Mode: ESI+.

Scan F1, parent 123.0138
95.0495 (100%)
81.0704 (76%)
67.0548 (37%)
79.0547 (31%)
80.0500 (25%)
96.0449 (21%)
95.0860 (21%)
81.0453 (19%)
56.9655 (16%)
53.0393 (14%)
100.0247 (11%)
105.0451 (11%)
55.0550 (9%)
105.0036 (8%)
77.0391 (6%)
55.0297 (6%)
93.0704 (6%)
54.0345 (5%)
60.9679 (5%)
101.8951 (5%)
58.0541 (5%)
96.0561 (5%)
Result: Fragments with one fitting formula: 77.0391 C6H5+. Eluted at 4.3 min.

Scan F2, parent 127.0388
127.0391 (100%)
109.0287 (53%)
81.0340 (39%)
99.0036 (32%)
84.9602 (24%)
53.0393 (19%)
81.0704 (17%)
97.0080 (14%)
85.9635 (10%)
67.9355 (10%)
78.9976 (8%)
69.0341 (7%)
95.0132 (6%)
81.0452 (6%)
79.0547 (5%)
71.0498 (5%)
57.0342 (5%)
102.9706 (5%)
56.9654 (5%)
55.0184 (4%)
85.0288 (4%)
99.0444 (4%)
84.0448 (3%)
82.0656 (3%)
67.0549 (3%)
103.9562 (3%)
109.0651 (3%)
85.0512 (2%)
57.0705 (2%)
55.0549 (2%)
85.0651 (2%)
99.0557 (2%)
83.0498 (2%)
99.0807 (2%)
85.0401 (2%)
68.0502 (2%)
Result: The ion is C6H7O3+. Eluted at 4.3 min.

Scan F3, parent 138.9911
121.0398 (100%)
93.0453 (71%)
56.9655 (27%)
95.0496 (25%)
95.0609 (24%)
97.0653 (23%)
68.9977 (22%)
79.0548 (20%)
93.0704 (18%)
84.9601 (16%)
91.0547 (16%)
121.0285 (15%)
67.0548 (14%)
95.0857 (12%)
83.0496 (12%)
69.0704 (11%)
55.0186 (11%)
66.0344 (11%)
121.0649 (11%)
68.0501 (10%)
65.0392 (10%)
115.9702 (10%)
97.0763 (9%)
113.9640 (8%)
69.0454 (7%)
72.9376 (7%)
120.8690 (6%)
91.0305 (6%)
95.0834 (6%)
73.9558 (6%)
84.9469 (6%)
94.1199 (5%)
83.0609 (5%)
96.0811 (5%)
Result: Losses from the precursor: 3 H2O to 84.9601. Eluted at 4.3 min.

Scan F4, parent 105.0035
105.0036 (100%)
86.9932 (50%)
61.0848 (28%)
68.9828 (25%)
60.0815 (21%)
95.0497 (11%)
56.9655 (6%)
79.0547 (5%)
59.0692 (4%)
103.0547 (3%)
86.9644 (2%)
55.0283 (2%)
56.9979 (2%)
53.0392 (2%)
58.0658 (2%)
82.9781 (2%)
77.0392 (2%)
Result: Losses from the precursor: H2O to 86.9932, 2 H2O to 68.9828. Eluted at 4.3 min.

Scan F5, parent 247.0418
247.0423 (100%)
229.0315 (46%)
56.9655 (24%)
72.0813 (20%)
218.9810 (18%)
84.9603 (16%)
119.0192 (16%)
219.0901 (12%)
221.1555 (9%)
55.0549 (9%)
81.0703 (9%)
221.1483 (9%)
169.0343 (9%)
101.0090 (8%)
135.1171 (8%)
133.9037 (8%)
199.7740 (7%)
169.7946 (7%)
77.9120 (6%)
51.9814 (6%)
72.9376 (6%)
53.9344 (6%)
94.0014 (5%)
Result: Tentative composition C7H12NaO8+. Eluted at 4.3 min.

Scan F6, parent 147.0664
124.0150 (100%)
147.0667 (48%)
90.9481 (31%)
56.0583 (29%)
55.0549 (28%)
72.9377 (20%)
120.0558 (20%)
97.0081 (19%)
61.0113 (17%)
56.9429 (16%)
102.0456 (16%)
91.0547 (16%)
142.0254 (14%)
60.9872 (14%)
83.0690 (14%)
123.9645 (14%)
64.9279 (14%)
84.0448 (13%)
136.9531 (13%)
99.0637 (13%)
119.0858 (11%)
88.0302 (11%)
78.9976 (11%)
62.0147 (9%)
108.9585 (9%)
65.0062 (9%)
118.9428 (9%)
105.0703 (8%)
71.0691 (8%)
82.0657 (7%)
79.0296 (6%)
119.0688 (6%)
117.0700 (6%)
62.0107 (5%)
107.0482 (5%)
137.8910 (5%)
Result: Tentative composition C6H12NOS+. The selected precursor is its M+1 isotope peak. Eluted at 4.3 min.

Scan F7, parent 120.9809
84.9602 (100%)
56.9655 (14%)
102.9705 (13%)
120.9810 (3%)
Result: Reads as inorganic or metal-containing ion. Estimated probability 0.80. Eluted at 4.3 min.

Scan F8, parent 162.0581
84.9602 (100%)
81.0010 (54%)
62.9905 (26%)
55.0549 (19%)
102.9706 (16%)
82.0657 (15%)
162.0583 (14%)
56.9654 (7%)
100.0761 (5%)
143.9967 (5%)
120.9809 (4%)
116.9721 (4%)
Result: Tentative composition C6H12NO2S+. Eluted at 4.3 min.

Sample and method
Species: Arabidopsis thaliana
MS platform: Q Exactive
Preparation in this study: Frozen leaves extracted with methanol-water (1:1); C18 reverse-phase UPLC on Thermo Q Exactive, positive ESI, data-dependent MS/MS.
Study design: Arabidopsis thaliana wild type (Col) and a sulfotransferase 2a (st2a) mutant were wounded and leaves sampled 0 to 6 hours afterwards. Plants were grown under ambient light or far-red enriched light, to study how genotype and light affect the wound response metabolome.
Sample: treatment: wounding; setting: far-red enriched light; extract: methanol-water (1:1); method: C18 reverse phase, positive ESI, Q Exactive; material: leaves; time: 6 h after wounding; genotype: sulfotransferase 2a mutant
Data set: Athaliana WT mutant 0-6h positive mode
